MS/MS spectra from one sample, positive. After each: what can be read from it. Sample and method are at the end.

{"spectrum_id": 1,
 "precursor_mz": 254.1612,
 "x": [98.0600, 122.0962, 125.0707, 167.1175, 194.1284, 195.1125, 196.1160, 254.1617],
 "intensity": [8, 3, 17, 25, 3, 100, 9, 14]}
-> [M+H]+ of C11H19N5O2; a weak lead is Verpacamide A, NC(N)=NCCCC1NC(=O)C2CCCN2C1=O or something close to it. Likely class: Carboxylic acids and derivatives. RT 35 s.
Chance of each structure for C11H19N5O2 [M+H]+: Verpacamide A, NC(N)=NCCCC1NC(=O)C2CCCN2C1=O, p=0.68 | other, p=0.32

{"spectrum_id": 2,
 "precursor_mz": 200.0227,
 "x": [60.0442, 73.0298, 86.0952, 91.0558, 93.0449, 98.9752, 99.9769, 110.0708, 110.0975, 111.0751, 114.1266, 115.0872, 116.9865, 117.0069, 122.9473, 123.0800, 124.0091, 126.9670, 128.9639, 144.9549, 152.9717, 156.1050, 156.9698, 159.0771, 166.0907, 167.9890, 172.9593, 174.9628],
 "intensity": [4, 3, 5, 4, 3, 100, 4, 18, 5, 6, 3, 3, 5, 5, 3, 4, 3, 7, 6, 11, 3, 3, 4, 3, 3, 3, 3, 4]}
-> Reads as inorganic or metal-containing ion. This scan alone may not settle the call. RT 65 s.

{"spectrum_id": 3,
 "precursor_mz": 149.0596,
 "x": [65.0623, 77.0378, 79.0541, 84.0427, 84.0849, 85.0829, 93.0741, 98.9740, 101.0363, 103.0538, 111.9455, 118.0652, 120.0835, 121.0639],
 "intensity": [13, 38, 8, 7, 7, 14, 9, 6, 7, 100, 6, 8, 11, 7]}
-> Ion C9H9O2+, likely [M+H]+ of C9H8O2; structure open. RT 39 s.
Chance of each structure for C9H8O2 [M+H]+: 3-Isochromanone, O=C1Cc2ccccc2CO1, p=0.07 | Cinnamic acid, O=C(O)C=Cc1ccccc1, p=0.04 | other, p=0.89

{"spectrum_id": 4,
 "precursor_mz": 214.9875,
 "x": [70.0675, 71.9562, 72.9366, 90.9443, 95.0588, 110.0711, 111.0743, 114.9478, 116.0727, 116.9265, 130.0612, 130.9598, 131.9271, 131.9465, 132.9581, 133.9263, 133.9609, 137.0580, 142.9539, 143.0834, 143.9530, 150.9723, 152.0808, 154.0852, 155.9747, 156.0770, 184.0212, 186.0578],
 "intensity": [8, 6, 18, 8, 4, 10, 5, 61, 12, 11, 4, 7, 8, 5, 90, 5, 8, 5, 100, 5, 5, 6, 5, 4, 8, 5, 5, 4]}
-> Reads as inorganic or metal-containing ion. RT 55 s.

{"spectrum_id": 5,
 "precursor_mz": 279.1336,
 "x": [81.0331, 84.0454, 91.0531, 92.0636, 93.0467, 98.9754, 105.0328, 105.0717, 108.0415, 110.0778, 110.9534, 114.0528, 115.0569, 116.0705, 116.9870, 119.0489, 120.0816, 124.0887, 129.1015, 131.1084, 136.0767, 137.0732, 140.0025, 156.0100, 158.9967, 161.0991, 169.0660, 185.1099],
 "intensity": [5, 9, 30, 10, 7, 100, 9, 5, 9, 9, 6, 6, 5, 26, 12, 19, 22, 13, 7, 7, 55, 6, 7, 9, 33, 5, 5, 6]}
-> Ion formula C14H19N2O4+; adduct and structure open. RT 88 s.

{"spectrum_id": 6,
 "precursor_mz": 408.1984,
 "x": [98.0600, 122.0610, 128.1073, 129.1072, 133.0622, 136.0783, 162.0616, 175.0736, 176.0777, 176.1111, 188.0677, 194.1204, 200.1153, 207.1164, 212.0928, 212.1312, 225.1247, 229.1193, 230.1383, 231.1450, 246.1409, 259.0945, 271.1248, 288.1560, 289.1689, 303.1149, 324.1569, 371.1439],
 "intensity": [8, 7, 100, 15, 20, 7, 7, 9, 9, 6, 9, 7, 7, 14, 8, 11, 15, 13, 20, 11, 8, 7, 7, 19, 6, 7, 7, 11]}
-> By mass alone: 128.1073 C7H14NO+, 98.0600 C5H8NO+. RT 61 s.

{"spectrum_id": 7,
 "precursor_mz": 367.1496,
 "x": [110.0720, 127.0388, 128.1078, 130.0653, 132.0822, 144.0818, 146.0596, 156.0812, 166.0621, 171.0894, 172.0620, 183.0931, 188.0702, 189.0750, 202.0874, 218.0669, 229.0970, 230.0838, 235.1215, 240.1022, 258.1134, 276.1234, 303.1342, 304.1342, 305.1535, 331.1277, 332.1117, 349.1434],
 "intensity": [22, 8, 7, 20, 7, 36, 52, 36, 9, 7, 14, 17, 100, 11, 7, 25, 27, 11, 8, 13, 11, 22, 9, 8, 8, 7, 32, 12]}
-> [M+H]+ of C17H22N2O7; best candidate, uncertain: 1-beta-D-Glucopyranosyl-L-tryptophan, NC(Cc1cn(C2OC(CO)C(O)C(O)C2O)c2ccccc12)C(=O)O. Likely class: Nucleoside and nucleotide analogues. RT 106 s.
Chance of each structure for C17H22N2O7 [M+H]+: 1-beta-D-Glucopyranosyl-L-tryptophan, NC(Cc1cn(C2OC(CO)C(O)C(O)C2O)c2ccccc12)C(=O)O, p=0.69 | Tryptophan 2-C-mannoside, NC(Cc1c(C2OC(CO)C(O)C(O)C2O)[nH]c2ccccc12)C(=O)O, p=0.09 | other, p=0.22

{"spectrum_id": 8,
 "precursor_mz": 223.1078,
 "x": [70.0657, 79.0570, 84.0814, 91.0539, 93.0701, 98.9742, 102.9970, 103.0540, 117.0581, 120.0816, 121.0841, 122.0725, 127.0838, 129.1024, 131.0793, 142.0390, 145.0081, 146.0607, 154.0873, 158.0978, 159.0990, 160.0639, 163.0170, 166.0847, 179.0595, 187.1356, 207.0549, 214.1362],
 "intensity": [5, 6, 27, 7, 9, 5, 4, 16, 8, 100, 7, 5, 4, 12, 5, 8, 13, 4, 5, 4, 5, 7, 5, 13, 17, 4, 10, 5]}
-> Ion C11H15N2O3+, likely [M+H]+ of C11H14N2O3; structure open. RT 65 s.

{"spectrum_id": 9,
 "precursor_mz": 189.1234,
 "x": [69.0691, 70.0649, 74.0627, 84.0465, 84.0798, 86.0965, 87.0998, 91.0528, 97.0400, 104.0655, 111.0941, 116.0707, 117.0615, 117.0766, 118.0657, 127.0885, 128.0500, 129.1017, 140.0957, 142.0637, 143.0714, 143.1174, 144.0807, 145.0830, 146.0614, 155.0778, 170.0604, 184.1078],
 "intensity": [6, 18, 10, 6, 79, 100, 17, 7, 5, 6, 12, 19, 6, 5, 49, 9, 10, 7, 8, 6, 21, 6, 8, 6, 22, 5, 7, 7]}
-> Ion C8H17N2O3+, likely [M+H]+ of C8H16N2O3; structure open. RT 32 s.
Chance of each structure for C8H16N2O3 [M+H]+: Gly-Ile, CCC(C)C(NC(=O)CN)C(=O)O, p=0.14 | other, p=0.86

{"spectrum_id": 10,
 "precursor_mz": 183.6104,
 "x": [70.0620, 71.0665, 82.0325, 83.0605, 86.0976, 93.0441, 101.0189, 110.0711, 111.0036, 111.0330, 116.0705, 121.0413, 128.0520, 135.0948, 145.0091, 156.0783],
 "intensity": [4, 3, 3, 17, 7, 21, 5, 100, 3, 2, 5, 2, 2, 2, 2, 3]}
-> Not annotated. RT 41 s.

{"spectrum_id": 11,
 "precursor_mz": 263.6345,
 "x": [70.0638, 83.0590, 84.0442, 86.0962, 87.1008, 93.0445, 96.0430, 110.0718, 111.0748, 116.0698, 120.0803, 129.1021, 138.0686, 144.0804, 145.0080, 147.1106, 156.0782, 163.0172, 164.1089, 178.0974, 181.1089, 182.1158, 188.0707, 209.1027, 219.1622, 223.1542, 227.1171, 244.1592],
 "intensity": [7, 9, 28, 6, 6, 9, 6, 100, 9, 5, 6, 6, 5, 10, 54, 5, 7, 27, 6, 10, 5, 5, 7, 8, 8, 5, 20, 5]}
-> Unknown. RT 104 s.

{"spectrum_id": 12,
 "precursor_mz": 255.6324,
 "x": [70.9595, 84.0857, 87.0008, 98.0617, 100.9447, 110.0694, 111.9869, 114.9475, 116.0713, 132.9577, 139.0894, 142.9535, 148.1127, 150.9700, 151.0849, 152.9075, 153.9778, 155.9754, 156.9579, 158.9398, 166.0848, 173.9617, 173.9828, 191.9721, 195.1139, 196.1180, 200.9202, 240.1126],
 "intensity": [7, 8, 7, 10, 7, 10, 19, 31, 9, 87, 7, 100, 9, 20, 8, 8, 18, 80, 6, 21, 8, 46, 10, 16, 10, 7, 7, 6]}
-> Reads as inorganic or metal-containing ion. RT 83 s.

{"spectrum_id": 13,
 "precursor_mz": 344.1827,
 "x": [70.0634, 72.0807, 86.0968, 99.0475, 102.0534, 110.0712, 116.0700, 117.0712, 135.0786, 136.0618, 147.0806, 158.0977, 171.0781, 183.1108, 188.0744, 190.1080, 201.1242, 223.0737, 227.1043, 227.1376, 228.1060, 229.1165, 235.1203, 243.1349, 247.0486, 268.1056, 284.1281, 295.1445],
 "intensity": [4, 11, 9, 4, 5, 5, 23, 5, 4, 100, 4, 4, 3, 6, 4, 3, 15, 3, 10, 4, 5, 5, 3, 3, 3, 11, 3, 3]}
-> Best ion formula, uncertain: C15H26N3O6+. Another ion of the same compound would help confirm this. RT 54 s.

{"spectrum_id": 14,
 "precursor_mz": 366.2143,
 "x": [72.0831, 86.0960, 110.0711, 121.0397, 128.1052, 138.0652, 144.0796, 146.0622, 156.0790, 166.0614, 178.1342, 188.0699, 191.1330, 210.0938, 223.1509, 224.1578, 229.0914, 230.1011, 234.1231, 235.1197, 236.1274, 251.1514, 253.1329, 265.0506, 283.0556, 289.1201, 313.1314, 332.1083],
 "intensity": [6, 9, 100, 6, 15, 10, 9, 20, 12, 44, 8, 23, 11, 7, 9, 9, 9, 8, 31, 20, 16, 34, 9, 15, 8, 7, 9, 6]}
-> Best ion formula, uncertain: C17H28N5O4+. RT 71 s.
Chance of each structure for C17H27N5O4 [M+H]+: CCC(C)C(N)C(=O)NC(Cc1cnc[nH]1)C(=O)N1CCCC1C(=O)O, p=0.22 | CCC(C)C(NC(=O)C(N)Cc1cnc[nH]1)C(=O)N1CCCC1C(=O)O, p=0.08 | CC(C)CC(NC(=O)C(Cc1cnc[nH]1)NC(=O)C1CCCN1)C(=O)O, p=0.06 | CC(C)CC(N)C(=O)NC(Cc1cnc[nH]1)C(=O)N1CCCC1C(=O)O, p=0.05 | CC(C)CC(NC(=O)C(N)Cc1cnc[nH]1)C(=O)N1CCCC1C(=O)O, p=0.03 | other, p=0.56

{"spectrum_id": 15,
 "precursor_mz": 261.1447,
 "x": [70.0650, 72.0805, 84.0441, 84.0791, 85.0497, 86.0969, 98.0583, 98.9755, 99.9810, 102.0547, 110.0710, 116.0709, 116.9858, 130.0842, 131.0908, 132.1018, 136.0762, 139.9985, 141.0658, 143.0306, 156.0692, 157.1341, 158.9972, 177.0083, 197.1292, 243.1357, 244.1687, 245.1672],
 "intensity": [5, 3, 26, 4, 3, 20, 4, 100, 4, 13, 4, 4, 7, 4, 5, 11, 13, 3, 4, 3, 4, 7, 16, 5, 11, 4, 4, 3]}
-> Best ion formula, uncertain: C11H21N2O5+. Another ion of the same compound would help confirm this. Some main peaks are unassigned, so the spectrum may be mixed. RT 50 s.

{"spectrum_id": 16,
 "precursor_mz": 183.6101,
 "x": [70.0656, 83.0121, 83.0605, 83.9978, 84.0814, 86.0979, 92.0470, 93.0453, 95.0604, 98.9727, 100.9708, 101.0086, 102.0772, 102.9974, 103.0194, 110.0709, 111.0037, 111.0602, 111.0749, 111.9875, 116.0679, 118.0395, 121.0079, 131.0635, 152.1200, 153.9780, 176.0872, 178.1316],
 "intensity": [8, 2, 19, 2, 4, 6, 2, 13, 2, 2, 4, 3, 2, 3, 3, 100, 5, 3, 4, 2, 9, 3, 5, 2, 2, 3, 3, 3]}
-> Unassigned. RT 79 s.

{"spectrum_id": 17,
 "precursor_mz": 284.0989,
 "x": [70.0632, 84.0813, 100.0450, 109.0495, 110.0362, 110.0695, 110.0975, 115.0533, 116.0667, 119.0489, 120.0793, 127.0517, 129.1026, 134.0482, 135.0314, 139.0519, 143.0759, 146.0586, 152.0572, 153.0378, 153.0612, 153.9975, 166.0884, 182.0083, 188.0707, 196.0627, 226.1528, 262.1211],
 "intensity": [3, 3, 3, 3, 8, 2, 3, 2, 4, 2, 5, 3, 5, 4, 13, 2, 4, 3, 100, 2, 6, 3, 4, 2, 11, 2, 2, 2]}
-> [M+H]+ of C10H13N5O5; best candidate, uncertain: Guanosine, Nc1nc2c(ncn2C2OC(CO)C(O)C2O)c(=O)[nH]1. RT 40 s.
Chance of each structure for C10H13N5O5 [M+H]+: Guanosine, Nc1nc2c(ncn2C2OC(CO)C(O)C2O)c(=O)[nH]1, p=0.69 | other, p=0.31

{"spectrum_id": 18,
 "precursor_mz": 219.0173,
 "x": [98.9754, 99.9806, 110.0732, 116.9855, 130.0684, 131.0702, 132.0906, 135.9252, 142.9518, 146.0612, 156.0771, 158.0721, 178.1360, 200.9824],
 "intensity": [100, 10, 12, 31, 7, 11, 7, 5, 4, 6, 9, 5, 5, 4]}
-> Reads as inorganic or metal-containing ion. RT 101 s.

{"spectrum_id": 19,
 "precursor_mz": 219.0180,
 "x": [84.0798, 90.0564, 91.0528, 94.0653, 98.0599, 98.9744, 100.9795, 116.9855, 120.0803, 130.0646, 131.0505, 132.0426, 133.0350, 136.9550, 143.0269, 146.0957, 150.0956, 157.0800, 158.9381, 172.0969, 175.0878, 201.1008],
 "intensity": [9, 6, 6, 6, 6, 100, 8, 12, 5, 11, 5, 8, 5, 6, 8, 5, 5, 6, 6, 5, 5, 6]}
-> Reads as inorganic or metal-containing ion. This scan alone may not settle the call. RT 50 s.

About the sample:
Instrument: impact
Time: 72 h
Run type: medium control
Setting: static 24-well plate, 37 C
Medium: LB
Data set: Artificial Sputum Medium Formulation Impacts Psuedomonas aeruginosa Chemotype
